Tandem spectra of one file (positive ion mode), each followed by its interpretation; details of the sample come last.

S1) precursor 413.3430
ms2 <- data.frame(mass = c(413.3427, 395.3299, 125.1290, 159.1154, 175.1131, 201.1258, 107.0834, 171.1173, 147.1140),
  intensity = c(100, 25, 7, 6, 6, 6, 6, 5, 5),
  label = c("C28H45O2+ (precursor)", "C28H43O+ (loss of H2O)", NA, "C12H15+", "C12H15O+", "C14H17O+", "C8H11+", "C13H15+", NA))
Which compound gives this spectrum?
Tentative composition C28H45O2+. Confidence 0.65. RT = 9.4 min.
Structure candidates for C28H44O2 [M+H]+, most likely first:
0.17 3beta-hydroxyergosta-8,24(28)-dien-7-one, C=C(CCC(C)C1CCC2C3=C(CCC21C)C1(C)CCC(O)CC1CC3=O)C(C)C
0.05 Tylopiol A, CC(C)C(C)C=CC(C)C1CCC2C3=CCC4CC(O)CCC4(C)C(=CCC21C)O3
0.04 C=C(C=CC(C)C1CCC2C3C(=O)CC4CC(O)CCC4(C)C3CCC12C)C(C)C
0.74 other

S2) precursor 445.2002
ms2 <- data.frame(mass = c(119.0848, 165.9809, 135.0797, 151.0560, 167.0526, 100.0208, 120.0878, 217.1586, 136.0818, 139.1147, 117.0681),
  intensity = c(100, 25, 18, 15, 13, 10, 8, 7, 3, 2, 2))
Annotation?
No annotation. RT = 7.3 min

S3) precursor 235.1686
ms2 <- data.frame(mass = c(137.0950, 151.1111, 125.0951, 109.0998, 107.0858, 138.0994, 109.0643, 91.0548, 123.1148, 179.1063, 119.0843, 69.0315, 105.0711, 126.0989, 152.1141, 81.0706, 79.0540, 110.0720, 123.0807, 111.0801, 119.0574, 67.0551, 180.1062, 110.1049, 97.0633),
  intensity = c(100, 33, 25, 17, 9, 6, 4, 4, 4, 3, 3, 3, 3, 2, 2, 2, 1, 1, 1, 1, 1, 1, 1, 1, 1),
  label = c("C9H13O+ (loss of C6H10O)", "C10H15O+ (loss of C5H8O)", "C8H13O+ (loss of C7H10O)", "C8H13+ (loss of C7H10O2)", "C8H11+ (loss of C7H12O2)", NA, "C7H9O+ (loss of C8H14O)", NA, NA, NA, NA, NA, NA, NA, NA, NA, NA, NA, NA, NA, NA, NA, NA, NA, NA))
Annotation?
C15H23O2+; most likely C15H22O2 as [M+H]+. No structure assigned. Confidence 0.89. RT = 5.9 min.
Structure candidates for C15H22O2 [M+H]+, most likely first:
0.29 CC(C)=CC(=O)CC(C)C1CCC(C)=CC1=O
0.71 other

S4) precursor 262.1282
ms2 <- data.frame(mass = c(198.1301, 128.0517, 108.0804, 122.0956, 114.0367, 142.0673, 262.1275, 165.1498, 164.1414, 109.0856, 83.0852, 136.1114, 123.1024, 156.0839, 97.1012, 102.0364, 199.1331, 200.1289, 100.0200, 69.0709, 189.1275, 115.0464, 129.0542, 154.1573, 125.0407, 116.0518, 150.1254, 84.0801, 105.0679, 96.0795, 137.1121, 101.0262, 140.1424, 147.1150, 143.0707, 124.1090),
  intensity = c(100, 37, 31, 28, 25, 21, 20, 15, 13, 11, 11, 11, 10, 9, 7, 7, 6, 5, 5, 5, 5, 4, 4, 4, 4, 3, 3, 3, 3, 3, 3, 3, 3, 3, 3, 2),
  label = c("C11H20NS+ (loss of CH4OS)", "C6H10NS+ (loss of C6H14OS)", "C7H10N+ (loss of C5H14OS2)", "C8H12N+ (loss of C4H12OS2)", "C5H8NS+ (loss of C7H16OS)", "C7H12NS+ (loss of C5H12OS)", "C12H24NOS2+ (precursor)", NA, "C11H18N+ (loss of CH6OS2)", NA, "C6H11+ (loss of C6H13NOS2)", "C9H14N+ (loss of C3H10OS2)", NA, "C8H14NS+ (loss of C4H10OS)", "C7H13+ (loss of C5H11NOS2)", "C4H8NS+ (loss of C8H16OS)", NA, NA, "C4H6NS+ (loss of C8H18OS)", "C5H9+ (loss of C7H15NOS2)", NA, NA, NA, NA, NA, NA, NA, NA, NA, NA, NA, NA, NA, NA, NA, NA))
What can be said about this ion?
[M+H]+ of C12H23NOS2; probably Camelinin, C[S+]([O-])CCCCCCCCCCN=C=S or a near isomer. Confidence 0.73. RT = 6.2 min.
Structure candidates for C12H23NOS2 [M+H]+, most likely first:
0.73 Camelinin, C[S+]([O-])CCCCCCCCCCN=C=S
0.27 other

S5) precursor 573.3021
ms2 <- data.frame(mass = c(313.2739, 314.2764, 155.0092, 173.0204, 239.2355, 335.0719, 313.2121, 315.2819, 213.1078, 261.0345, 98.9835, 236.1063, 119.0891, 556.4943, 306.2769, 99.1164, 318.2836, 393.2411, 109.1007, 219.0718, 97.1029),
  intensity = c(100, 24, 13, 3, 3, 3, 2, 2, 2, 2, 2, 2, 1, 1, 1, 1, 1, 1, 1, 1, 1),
  label = c("C19H37O3+", NA, "C3H8O5P+", NA, NA, NA, NA, NA, NA, NA, NA, NA, NA, NA, NA, NA, NA, NA, NA, NA, NA))
Identity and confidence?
Probably LPI 16:0, C25H49O12P, as [M+H]+. Confidence 0.89. RT = 6.8 min

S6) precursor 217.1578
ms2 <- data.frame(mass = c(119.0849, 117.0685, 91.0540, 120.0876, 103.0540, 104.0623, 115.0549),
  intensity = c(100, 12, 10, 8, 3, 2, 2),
  label = c("C9H11+ (*C(C)c1ccc(C)cc1)", "C9H9+ (loss of C6H12O)", "C7H7+ benzyl/tropylium", NA, NA, NA, NA))
Which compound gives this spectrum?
[M+H]+ of C15H20O, probably ar-Turmerone, CC(C)=CC(=O)CC(C)c1ccc(C)cc1. Confidence 0.79. RT = 7.2 min.
Structure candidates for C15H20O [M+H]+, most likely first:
0.79 ar-Turmerone, CC(C)=CC(=O)CC(C)c1ccc(C)cc1
0.21 other

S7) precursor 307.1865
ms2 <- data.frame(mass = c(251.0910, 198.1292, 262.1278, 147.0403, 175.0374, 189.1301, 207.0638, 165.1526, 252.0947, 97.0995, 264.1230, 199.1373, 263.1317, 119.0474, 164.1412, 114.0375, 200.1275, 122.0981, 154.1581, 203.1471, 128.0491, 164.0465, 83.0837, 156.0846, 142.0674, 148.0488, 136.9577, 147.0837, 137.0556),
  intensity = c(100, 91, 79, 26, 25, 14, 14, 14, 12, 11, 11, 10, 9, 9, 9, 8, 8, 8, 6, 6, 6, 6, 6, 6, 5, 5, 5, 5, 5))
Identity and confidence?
Mass differences fit C2H7N to 262.1278. By mass alone: 154.1581 C10H20N+, 122.0981 C8H12N+, 97.0995 C7H13+, 83.0837 C6H11+. RT = 6.3 min

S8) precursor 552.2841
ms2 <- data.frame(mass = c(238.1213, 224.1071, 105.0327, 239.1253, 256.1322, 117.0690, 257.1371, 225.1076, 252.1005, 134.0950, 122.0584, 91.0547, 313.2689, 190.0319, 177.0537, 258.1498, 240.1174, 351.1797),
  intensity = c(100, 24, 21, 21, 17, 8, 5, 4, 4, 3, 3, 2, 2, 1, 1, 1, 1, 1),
  label = c("C16H16NO+", "C15H14NO+", "C7H5O+", NA, "C16H18NO2+", "C9H9+", NA, NA, NA, NA, NA, NA, NA, NA, NA, NA, NA, NA))
What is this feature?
C34H38N3O4+; most likely C34H34N2O4 as [M+NH4]+. No structure assigned. Confidence 0.84. RT = 7.0 min.
Structure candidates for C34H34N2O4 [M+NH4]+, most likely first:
0.14 O=C(NC(COC(=O)C(CCCc1ccccc1)NC(=O)c1ccccc1)Cc1ccccc1)c1ccccc1 (in silico)
0.86 other

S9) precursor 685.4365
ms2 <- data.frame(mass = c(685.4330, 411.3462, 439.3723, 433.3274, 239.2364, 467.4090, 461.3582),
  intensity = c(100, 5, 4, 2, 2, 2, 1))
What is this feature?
Composition C42H63NaO4P+; not identified further. Another ion of the same compound would help confirm this. RT = 11.8 min

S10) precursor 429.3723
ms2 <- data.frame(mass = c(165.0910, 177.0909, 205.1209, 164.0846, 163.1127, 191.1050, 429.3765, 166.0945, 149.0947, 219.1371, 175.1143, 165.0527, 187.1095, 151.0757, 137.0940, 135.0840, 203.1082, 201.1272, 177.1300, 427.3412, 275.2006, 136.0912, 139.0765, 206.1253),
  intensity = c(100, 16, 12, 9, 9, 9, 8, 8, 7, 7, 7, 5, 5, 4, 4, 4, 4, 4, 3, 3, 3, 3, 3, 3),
  label = c("C10H13O2+", "C11H13O2+", "C13H17O2+", NA, "C11H15O+", "C12H15O2+", "C29H49O2+ (precursor)", NA, "C10H13O+", "C14H19O2+", NA, NA, "C13H15O+", "C9H11O2+", "C9H13O+", NA, NA, NA, NA, NA, NA, NA, NA, NA))
Identity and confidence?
C29H49O2+; most likely C29H48O2 as [M+H]+. No structure assigned. Confidence 0.73. RT = 10.8 min.
Structure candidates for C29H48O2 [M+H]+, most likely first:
0.30 C=C(C)CCCC(C)CCCC(C)CCCC1(C)CCc2c(C)c(O)c(C)c(C)c2O1
0.03 C=C(C)C(CCC(C)CCCC(C)C)CCC1(C)CCc2c(C)c(O)c(C)c(C)c2O1
0.67 other

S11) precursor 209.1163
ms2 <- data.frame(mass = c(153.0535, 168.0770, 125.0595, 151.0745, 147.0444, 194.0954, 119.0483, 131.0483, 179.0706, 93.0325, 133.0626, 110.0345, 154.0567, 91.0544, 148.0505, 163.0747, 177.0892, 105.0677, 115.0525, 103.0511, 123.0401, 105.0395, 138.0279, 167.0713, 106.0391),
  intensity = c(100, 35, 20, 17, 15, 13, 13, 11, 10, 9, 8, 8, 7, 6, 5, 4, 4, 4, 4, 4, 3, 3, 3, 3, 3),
  label = c("C8H9O3+ (loss of C4H8)", NA, "C7H9O2+ (loss of C5H8O)", "C9H11O2+ (loss of C3H6O)", "C9H7O2+ (loss of C3H10O)", NA, "C8H7O+ (loss of C4H10O2)", "C9H7O+ (loss of C3H10O2)", "C10H11O3+ (loss of C2H6)", "C6H5O+ (loss of C6H12O2)", "C9H9O+ (loss of C3H8O2)", NA, NA, "C7H7+ (loss of C5H10O3)", NA, "C10H11O2+ (loss of C2H6O)", "C11H13O2+ (loss of CH4O)", NA, NA, NA, NA, NA, NA, NA, NA))
Which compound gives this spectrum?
Composition C12H17O3+; not identified further. Confidence 1.00. RT = 5.8 min

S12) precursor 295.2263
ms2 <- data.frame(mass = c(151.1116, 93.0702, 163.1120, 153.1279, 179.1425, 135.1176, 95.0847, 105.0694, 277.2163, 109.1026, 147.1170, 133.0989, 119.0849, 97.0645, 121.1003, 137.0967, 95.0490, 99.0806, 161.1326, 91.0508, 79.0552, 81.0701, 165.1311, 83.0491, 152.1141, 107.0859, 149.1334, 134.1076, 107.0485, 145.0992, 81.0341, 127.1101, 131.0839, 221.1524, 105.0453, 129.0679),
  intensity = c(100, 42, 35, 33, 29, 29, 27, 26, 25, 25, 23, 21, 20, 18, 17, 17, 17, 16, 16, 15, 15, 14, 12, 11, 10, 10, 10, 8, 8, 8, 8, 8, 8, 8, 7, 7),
  label = c("C10H15O+ (loss of C8H16O2)", "C7H9+", "C11H15O+ (loss of C7H16O2)", "C10H17O+ (loss of C8H14O2)", "C12H19O+ (loss of C6H12O2)", "C10H15+ (loss of C8H16O3)", "C7H11+", "C8H9+ (loss of C10H22O3)", "C18H29O2+ (loss of H2O)", "C8H13+ (loss of C10H18O3)", "C11H15+ (loss of C7H16O3)", NA, "C9H11+ (loss of C9H20O3)", "C6H9O+ (loss of C12H22O2)", "C9H13+ (loss of C9H18O3)", "C9H13O+ (loss of C9H18O2)", "C6H7O+", "C6H11O+ (loss of C12H20O2)", "C12H17+ (loss of C6H14O3)", NA, "C6H7+", "C6H9+", NA, "C5H7O+", NA, "C8H11+ (loss of C10H20O3)", "C11H17+ (loss of C7H14O3)", NA, "C7H7O+ (loss of C11H24O2)", "C11H13+ (loss of C7H18O3)", "C5H5O+", "C8H15O+ (loss of C10H16O2)", "C10H11+ (loss of C8H20O3)", "C14H21O2+ (loss of C4H10O)", NA, "C10H9+ (loss of C8H22O3)"))
Identity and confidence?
Tentatively the lipid FA 18:3;O (C18H30O3, [M+H]+). Confidence 0.68. RT = 7.3 min

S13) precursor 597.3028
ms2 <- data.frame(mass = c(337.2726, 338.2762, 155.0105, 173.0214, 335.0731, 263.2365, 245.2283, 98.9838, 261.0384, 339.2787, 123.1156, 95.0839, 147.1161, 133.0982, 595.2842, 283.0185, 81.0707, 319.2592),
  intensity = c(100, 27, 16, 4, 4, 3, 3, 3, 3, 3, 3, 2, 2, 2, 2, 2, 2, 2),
  label = c("C21H37O3+", NA, NA, NA, NA, NA, NA, NA, NA, NA, NA, NA, NA, NA, NA, NA, NA, NA))
Annotation?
Tentatively the lipid LPI 18:2 (C27H49O12P, [M+H]+). Confidence 0.67. RT = 6.6 min

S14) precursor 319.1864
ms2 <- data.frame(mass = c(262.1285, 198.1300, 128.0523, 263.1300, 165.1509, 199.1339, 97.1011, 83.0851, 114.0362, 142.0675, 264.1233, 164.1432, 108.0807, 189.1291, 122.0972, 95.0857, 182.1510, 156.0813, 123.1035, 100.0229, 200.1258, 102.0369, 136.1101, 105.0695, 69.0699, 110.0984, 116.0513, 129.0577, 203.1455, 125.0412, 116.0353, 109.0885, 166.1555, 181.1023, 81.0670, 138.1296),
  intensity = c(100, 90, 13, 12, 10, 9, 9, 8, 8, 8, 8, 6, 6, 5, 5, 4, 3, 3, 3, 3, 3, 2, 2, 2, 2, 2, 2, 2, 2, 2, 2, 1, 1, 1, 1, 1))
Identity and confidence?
By mass alone: 97.1011 C7H13+, 83.0851 C6H11+. RT = 6.3 min

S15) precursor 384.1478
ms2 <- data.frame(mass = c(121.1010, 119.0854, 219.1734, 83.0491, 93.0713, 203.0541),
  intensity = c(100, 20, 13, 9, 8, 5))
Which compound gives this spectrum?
By mass alone: 93.0713 C7H9+. Ranked ion formulas (unconfirmed): C18H26NO6S+ 0.34. RT = 8.2 min

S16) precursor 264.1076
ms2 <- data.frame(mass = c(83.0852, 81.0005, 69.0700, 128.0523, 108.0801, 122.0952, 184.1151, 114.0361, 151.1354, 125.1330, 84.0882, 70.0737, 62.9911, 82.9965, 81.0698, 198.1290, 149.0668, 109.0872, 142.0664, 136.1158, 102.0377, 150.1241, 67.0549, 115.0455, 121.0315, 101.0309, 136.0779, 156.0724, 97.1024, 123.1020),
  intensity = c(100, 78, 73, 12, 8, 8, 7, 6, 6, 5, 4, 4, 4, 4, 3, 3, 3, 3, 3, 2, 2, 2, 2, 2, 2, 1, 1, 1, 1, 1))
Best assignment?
By mass alone: 83.0852 C6H11+, 69.0700 C5H9+. Ranked ion formulas (unconfirmed): C11H22NO2S2+ 0.45; C14H18NO2S+ 0.12. RT = 6.3 min

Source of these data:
Source given for the study: food metagenome
MS platform: maXis
Preparation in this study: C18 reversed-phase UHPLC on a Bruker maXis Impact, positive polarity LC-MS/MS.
Material: dijon mustard
Setting: food
Method: maXis Impact C18 RP-UHPLC positive mode
Study: GFOP CMI workshop test data
